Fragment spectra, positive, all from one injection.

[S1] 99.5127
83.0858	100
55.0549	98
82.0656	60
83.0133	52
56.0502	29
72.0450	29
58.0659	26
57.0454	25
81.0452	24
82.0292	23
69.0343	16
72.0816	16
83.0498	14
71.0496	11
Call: Not annotated. Retention time: 8.7 min.

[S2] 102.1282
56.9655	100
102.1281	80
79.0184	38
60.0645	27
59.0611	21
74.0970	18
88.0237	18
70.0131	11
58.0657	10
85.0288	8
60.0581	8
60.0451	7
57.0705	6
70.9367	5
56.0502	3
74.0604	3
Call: Ion formula probably C6H16N+. Much of the strong signal is not assigned to this ion. Retention time: 8.9 min.

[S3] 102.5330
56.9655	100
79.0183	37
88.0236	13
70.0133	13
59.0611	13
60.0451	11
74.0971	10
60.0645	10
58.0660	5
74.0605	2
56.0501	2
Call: Unassigned. Retention time: 8.6 min.

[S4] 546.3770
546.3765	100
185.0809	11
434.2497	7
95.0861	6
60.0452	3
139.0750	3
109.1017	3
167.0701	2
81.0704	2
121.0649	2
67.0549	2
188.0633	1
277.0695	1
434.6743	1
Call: Small ions: 109.1017 C8H13+, 95.0861 C7H11+, 81.0704 C6H9+, 67.0549 C5H7+, 60.0452 C2H6NO+. Retention time: 8.9 min.

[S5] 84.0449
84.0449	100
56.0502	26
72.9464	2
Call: The ion is C4H6NO+. This scan alone may not settle the call. Confidence 0.98. Retention time: 8.5 min.
Annotated peaks: 84.0449 C4H6NO+ (precursor); 56.0502 C3H6N+ loss of CO

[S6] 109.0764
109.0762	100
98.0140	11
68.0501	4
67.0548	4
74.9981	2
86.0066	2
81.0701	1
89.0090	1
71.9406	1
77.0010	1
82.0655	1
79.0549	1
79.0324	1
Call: The ion is C6H9N2+. Retention time: 8.8 min.

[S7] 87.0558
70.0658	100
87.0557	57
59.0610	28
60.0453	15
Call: The ion is C3H7N2O+. This scan alone may not settle the call. Retention time: 8.7 min.

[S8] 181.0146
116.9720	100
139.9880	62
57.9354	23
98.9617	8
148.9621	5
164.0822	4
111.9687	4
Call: Reads as inorganic or metal-containing ion. Confidence 0.80. Retention time: 8.6 min.

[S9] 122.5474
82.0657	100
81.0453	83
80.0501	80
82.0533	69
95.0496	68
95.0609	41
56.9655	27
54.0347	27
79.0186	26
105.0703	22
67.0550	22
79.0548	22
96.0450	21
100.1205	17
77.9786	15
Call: Not annotated. Retention time: 8.8 min.

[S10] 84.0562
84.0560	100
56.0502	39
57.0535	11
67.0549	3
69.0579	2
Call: Ion C3H6N3+, likely [M+H]+ of C3H5N3; structure open. Retention time: 8.8 min.

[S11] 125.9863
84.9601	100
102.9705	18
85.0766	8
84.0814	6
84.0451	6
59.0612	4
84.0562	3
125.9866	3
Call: Reads as inorganic or metal-containing ion. This scan alone may not settle the call. Confidence 0.63. Retention time: 8.6 min.

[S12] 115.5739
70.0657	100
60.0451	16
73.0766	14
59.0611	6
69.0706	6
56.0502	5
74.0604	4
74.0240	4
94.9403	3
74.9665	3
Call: No confident match or formula. Retention time: 8.8 min.

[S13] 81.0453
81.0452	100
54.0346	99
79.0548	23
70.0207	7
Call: Ion C4H5N2+, likely [M+H]+ of C4H4N2; structure open. This scan alone may not settle the call. Confidence 0.90. Retention time: 8.8 min.
Annotated peaks: 81.0452 C4H5N2+ (precursor); 54.0346 C3H4N+ loss of HCN
Ranked candidates for C4H4N2 [M+H]+: 0.14 Pyrimidine, c1cncnc1; 0.10 Pyrazine, c1cnccn1; 0.03 Pyridazine, c1ccnnc1; 0.73 other

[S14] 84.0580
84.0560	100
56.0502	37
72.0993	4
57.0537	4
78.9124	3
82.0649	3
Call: Ion C3H6N3+, likely [M+H]+ of C3H5N3; structure open. Retention time: 8.7 min.

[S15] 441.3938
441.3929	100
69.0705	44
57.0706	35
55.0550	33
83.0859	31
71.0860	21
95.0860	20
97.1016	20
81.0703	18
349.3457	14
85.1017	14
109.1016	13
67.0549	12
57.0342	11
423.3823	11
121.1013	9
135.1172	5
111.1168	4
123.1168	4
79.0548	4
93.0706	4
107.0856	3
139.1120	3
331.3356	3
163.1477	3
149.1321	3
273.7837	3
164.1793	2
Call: Tentatively the lipid MG 24:1 (C27H52O4, [M+H]+). Confidence 0.59. Retention time: 8.5 min.
Annotated peaks: 441.3929 C27H53O4+ (precursor); 423.3823 C27H51O3+ loss of H2O; 349.3457 C24H45O+ loss of C3H8O3; 331.3356 C24H43+; 163.1477 C12H19+; 149.1321 C11H17+; 139.1120 C9H15O+; 135.1172 C10H15+; 123.1168 C9H15+; 121.1013 C9H13+; 111.1168 C8H15+; 109.1016 C8H13+; 107.0856 C8H11+; 97.1016 C7H13+; 95.0860 C7H11+; 93.0706 C7H9+; 85.1017 C6H13+; 83.0859 C6H11+; 81.0703 C6H9+; 79.0548 C6H7+; 71.0860 C5H11+; 69.0705 C5H9+; 67.0549 C5H7+; 57.0706 C4H9+; 57.0342 C3H5O+; 55.0550 C4H7+

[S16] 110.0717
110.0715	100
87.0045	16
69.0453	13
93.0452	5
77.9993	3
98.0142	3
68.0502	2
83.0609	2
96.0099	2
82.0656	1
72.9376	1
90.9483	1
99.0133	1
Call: Ion formula probably C5H8N3+. Retention time: 8.9 min.

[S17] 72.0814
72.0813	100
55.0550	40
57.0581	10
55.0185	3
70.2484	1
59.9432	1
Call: The ion is C4H10N+. Confidence 1.00. Retention time: 8.5 min.
Annotated peaks: 72.0813 C4H10N+ (precursor); 55.0550 C4H7+ loss of NH3

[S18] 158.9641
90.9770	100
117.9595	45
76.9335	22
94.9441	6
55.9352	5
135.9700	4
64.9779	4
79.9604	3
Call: Reads as inorganic or metal-containing ion. Confidence 0.80. Retention time: 8.7 min.

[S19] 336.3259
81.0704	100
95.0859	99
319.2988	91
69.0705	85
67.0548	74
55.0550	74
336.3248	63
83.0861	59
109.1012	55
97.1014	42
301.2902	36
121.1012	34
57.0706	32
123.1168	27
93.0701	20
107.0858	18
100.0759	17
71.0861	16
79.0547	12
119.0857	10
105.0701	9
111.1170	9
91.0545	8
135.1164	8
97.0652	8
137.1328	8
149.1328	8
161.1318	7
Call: Tentatively the lipid FA 22:2 amide (C22H41NO, [M+H]+). Confidence 0.53. Retention time: 8.6 min.
Annotated peaks: 336.3248 C22H42NO+ (precursor); 319.2988 C22H39O+ loss of NH3; 301.2902 C22H37+ loss of H2O + NH3; 161.1318 C12H17+; 149.1328 C11H17+; 137.1328 C10H17+; 135.1164 C10H15+; 123.1168 C9H15+; 121.1012 C9H13+; 119.0857 C9H11+; 111.1170 C8H15+; 109.1012 C8H13+; 107.0858 C8H11+; 105.0701 C8H9+; 100.0759 C5H10NO+; 97.1014 C7H13+; 97.0652 C6H9O+; 95.0859 C7H11+; 93.0701 C7H9+; 91.0545 C7H7+; 83.0861 C6H11+; 81.0704 C6H9+; 79.0547 C6H7+; 71.0861 C5H11+; 69.0705 C5H9+; 67.0548 C5H7+; 57.0706 C4H9+; 55.0550 C4H7+

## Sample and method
Mass spectrometer: Q Exactive Plus
Study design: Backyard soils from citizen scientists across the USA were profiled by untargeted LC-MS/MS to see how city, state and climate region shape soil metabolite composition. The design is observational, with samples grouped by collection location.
Run details: setting: city: Blue Springs; method: C18 reverse phase, positive mode, Q Exactive Plus; material: backyard soil; state: MO; extract: methanol/dichloromethane/ethyl acetate/acetonitrile 1:1:1:1
Title: Universtiy of Oklahoma USA soils 2019
